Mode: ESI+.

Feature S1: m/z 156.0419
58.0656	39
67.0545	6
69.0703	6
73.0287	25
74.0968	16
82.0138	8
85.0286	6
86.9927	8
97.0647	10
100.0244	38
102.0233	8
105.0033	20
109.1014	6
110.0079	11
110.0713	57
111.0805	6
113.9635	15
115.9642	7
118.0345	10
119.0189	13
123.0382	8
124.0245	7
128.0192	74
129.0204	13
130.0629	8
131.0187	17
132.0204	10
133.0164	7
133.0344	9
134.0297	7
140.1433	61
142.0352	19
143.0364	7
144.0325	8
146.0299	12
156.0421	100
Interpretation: Neutral losses: H3PO4 to 58.0656. Small ions: 85.0286 C4H5O2+, 73.0287 C3H5O2+, 58.0656 C3H8N+. Formula: undetermined. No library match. Eluted at 0.3 min.

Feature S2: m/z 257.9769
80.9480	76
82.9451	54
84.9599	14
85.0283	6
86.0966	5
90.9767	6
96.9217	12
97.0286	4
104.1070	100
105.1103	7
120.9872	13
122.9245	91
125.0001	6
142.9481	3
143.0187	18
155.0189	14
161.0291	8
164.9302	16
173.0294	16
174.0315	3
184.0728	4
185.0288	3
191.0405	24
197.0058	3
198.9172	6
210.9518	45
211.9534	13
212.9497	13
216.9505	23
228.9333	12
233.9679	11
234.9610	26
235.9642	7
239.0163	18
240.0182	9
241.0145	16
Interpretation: Reads as inorganic or metal-containing ion. This scan alone may not settle the call. Confidence 0.78. Eluted at 0.3 min.

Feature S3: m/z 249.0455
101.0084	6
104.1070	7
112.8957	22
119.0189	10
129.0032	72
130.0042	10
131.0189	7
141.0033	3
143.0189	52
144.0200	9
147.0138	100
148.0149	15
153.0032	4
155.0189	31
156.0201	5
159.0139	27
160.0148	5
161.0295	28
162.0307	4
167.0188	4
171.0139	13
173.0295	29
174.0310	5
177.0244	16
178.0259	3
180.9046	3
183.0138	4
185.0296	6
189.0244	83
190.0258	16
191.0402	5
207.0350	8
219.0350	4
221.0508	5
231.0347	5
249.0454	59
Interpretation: Neutral losses: C2H4O2 to 189.0244. Formula: undetermined. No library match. Eluted at 0.3 min.

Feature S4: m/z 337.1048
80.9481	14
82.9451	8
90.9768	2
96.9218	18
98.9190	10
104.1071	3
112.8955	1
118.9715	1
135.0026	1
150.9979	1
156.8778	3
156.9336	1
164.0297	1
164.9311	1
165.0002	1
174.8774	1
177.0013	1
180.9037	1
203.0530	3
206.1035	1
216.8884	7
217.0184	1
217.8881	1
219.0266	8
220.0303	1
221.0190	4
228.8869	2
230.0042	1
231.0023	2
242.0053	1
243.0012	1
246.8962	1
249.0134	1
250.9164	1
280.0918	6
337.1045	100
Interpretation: Tentative composition C18H18NaO5+. This ion alone may not settle the call. Eluted at 0.3 min.

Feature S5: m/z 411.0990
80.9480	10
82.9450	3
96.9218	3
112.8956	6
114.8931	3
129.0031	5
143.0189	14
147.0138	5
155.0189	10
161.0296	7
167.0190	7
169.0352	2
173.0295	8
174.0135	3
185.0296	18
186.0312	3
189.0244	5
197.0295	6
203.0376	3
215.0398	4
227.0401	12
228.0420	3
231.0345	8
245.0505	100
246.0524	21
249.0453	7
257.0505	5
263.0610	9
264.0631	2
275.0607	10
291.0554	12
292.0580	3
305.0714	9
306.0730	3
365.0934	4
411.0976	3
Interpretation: Candidate ion formulas, none certain: C12H19N4O12+, score 0.19. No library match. Eluted at 0.3 min.

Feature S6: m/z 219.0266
58.0656	4
60.0812	11
69.0337	4	C4H5O+
73.0287	12	C3H5O2+
80.0262	10	C5H4O+•
80.9481	5
82.9451	9
85.0285	100	C4H5O2+
86.0318	5
87.0442	12	C4H7O2+
97.0284	6	C5H5O2+
98.9753	5
104.1069	9
106.0864	6
118.0861	14
119.0184	6
120.0574	31
129.0033	6
130.0500	5
143.0182	4
144.1019	33
147.0136	8
149.0120	4
154.9415	4
155.0287	6
158.9963	4
159.0653	18
161.0291	8
172.9524	13
173.0289	6
177.0067	4
191.0387	13
200.0438	8
200.1279	5
202.1067	7
219.0267	17	C6H12KO6+ precursor
Interpretation: Tentative composition C6H12KO6+. This scan alone may not settle the call. Confidence 0.76. Eluted at 0.3 min.

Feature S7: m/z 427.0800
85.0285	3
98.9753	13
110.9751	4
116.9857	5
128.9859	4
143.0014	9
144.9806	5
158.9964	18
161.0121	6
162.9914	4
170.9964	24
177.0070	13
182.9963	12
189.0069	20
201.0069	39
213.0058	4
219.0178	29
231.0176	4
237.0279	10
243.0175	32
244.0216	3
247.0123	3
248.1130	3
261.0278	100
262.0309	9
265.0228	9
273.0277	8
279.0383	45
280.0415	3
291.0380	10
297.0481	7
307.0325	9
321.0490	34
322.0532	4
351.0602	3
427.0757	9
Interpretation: Candidate ion formulas, none certain: C17H19N2O9S+, score 0.68. If right, neutral C17H18N2O9S, [M+H]+. If C17H19N2O9S+: fragments: 321.0490 C17H9N2O5+, 273.0277 C7H13O9S+, 261.0278 C6H13O9S+, 201.0069 C4H9O7S+, 189.0069 C3H9O7S+, 182.9963 C4H7O6S+, 170.9964 C3H7O6S+, 158.9964 C2H7O6S+, 144.9806 CH5O6S+, 143.0014 C2H7O5S+, 128.9859 CH5O5S+, 110.9751 CH3O4S+, 98.9753 H3O4S+. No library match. Eluted at 0.3 min.

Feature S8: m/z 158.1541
55.0183	1	C3H3O+
56.9653	2
57.0703	2	C4H9+
58.0656	21	C3H8N+
67.0546	1	C5H7+ (C4H13NO lost)
69.0338	1	C4H5O+ (C5H15N lost)
70.0655	1	C4H8N+ (C5H12O lost)
71.0494	2	C4H7O+ (C5H13N lost)
81.0701	2	C6H9+ (C3H11NO lost)
84.0446	3
84.0809	1	C5H10N+ (C4H10O lost)
84.9598	4
85.0285	1
85.0648	3	C5H9O+ (C4H11N lost)
95.0492	1
97.0077	2
97.0285	1
97.0648	4
98.0601	7
99.0441	2
102.0913	5	C5H12NO+ (C4H8 lost)
106.9920	3
111.0443	1
111.9684	1
112.0758	1
112.0872	1
113.0598	1
116.0706	2
123.1167	4	C9H15+ (H2O + NH3 lost)
125.0025	6
125.0711	1
140.0342	4
140.1069	1
140.1432	1	C9H18N+ (H2O lost)
141.0184	1
158.1540	100	C9H20NO+ precursor
Interpretation: C9H20NO+; most likely C9H19NO as [M+H]+. No structure assigned. Confidence 0.83. Eluted at 0.4 min.
Possible structures for C9H19NO [M+H]+ (probability): 2,2,6,6-Tetramethyl-4-piperidinol, CC1(C)CC(O)CC(C)(C)N1, p=0.38 | not listed, p=0.62

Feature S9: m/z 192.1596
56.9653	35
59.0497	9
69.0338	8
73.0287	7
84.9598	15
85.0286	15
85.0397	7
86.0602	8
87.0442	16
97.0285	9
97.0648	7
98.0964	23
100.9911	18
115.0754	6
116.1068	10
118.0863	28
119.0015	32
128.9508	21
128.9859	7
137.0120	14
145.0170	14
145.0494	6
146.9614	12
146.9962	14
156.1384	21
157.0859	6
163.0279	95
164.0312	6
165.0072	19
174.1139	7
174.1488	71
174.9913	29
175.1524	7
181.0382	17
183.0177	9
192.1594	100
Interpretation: C9H22NO3+; most likely C9H21NO3 as [M+H]+. No structure assigned. Much of the strong signal is not assigned to this ion. Eluted at 0.4 min.

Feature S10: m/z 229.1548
58.0655	1	C3H8N+
60.0813	3	C3H10N+
70.0655	6	C4H8N+
84.0444	1	C4H6NO+
86.0602	1	C4H8NO+
87.0442	2	C4H7O2+
97.0282	1	C5H5O2+
97.0649	1	C6H9O+
98.0601	1	C5H8NO+
100.0756	2	C5H10NO+
112.0868	1
113.9637	1
114.0550	1	C5H8NO2+
114.0662	7
124.0758	2	C7H10NO+
126.0914	1	C7H12NO+
130.0500	1	C5H8NO3+ (C6H13N lost)
142.0863	14	C7H12NO2+ (C4H9NO lost)
143.0901	1
144.9582	1
158.9738	1
160.0969	1	C7H14NO3+ (C4H7N lost)
166.0489	1
167.0706	1
168.0742	1
170.0811	2	C8H12NO3+ (C3H9N lost)
170.1171	1
174.9914	1
182.0932	2	C10H14O3+•
194.0813	2
210.1260	1
211.1086	1
212.0557	1
212.0914	1
212.1285	1	C11H18NO3+ (NH3 lost)
229.1548	100	C11H21N2O3+ precursor
Interpretation: Tentative composition C11H21N2O3+. Confidence 0.63. Eluted at 0.4 min.

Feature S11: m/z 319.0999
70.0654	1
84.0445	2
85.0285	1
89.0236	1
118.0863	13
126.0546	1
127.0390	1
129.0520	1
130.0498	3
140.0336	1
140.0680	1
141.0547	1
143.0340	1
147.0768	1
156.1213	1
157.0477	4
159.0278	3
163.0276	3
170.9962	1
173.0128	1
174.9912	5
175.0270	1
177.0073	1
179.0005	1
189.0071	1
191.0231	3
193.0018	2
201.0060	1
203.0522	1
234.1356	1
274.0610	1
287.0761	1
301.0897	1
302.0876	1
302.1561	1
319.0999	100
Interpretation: Tentative composition C11H20NaO9+. This scan alone may not settle the call. Eluted at 0.4 min.

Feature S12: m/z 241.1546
58.0657	2	C3H8N+
70.0655	1	C4H8N+
73.0287	4	C3H5O2+
81.0336	1	C5H5O+
84.0808	1	C5H10N+
85.0285	3	C4H5O2+
87.0442	4	C4H7O2+
89.0597	5
97.0284	2	C5H5O2+
98.0603	1	C5H8NO+
99.0440	2	C5H7O2+
105.0332	1	C7H5O+
109.0282	1	C6H5O2+
112.0393	2	C5H6NO2+
113.9635	1
114.0662	3
124.0387	1	C6H6NO2+
126.0547	2	C6H8NO2+
127.0387	1	C6H7O3+
128.1069	2	C7H14NO+
130.0498	1	C5H8NO3+
133.0495	1
133.0858	2
150.0549	1
152.0704	2	C8H10NO2+ (C4H11NO lost)
164.0704	2	C9H10NO2+ (C3H11NO lost)
181.0584	2
181.0841	1
187.0592	1
194.0808	1
195.1227	5
196.0967	25	C10H14NO3+ (C2H7N lost)
222.0759	2
224.0910	3
224.1284	2	C12H18NO3+ (NH3 lost)
241.1545	100	C12H21N2O3+ precursor
Interpretation: Tentative composition C12H21N2O3+. Confidence 0.78. Eluted at 0.4 min.

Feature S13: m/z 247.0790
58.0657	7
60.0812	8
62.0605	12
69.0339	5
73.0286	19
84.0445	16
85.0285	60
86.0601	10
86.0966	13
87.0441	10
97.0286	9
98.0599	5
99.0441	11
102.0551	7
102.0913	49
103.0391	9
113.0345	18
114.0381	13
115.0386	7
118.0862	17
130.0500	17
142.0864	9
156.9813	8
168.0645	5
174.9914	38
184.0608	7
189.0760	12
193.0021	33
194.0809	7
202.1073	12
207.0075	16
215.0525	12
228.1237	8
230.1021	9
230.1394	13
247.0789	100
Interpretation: Neutral losses: CH4O to 215.0525. Small ions: 130.0500 C5H8NO3+, 115.0386 C5H7O3+, 113.0345 C4H5N2O2+, 103.0391 C4H7O3+, 102.0551 C4H8NO2+, 87.0441 C4H7O2+, 86.0601 C4H8NO+, 85.0285 C4H5O2+, 84.0445 C4H6NO+, 73.0286 C3H5O2+, 69.0339 C4H5O+, 62.0605 C2H8NO+, 60.0812 C3H10N+, 58.0657 C3H8N+. Formula: undetermined. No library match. Eluted at 0.4 min.

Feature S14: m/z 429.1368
56.0009	1
69.0337	1	C4H5O+
87.0439	1	C4H7O2+
103.0391	2	C4H7O3+
122.1186	1
136.0616	12
140.0683	6
159.0273	1	C4H8NaO5+
177.0531	1	C8H10NaO3+
183.1603	1
185.0433	2	C6H10NaO5+
195.0857	2	C7H15O6+
205.0470	12	C9H10NaO4+
225.1404	1
266.0771	2	C11H15NaO6+•
267.0847	13	C11H16NaO6+
410.6795	1
429.1368	100	C17H26NaO11+ precursor
Interpretation: Tentatively COc1cc(C(O)C(O)CO)cc(OC)c1OC1OC(CO)C(O)C(O)C1O or a related isomer (C17H26O11, [M+Na]+). Class: Organooxygen compounds. Confidence 0.65. Eluted at 0.4 min.
Possible structures for C17H26O11 [M+Na]+ (probability): COc1cc(C(O)C(O)CO)cc(OC)c1OC1OC(CO)C(O)C(O)C1O, p=0.65 | COc1cc(C(O)C(O)COC2OC(CO)C(O)C(O)C2O)cc(OC)c1O, p=0.03 | not listed, p=0.32

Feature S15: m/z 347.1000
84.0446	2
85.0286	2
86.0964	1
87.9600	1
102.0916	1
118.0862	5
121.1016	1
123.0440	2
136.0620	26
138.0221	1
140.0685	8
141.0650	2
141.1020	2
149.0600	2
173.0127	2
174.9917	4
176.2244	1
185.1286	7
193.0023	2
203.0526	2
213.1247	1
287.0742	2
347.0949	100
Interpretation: Small ions: 118.0862 C5H12NO2+, 102.0916 C5H12NO+, 86.0964 C5H12N+, 85.0286 C4H5O2+, 84.0446 C4H6NO+. Formula: undetermined. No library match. Eluted at 0.4 min.

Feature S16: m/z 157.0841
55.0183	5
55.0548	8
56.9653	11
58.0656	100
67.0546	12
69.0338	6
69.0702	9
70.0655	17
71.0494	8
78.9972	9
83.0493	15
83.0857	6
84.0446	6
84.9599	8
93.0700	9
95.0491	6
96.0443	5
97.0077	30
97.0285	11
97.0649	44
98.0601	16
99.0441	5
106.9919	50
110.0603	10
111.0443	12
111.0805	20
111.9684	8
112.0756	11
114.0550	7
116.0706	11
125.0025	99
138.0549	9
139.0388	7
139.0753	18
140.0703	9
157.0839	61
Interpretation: Small ions: 116.0706 C5H10NO2+, 114.0550 C5H8NO2+, 110.0603 C6H8NO+, 93.0700 C7H9+, 84.0446 C4H6NO+. Formula: undetermined. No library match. Eluted at 0.4 min.

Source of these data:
Species: Homo sapiens
Acquired on: Q Exactive
Study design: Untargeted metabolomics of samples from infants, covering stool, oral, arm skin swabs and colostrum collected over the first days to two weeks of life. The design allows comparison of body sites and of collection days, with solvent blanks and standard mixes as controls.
Time: day 1
Material: oral cavity swab
Extract: ethanol-water (9:1)
Method: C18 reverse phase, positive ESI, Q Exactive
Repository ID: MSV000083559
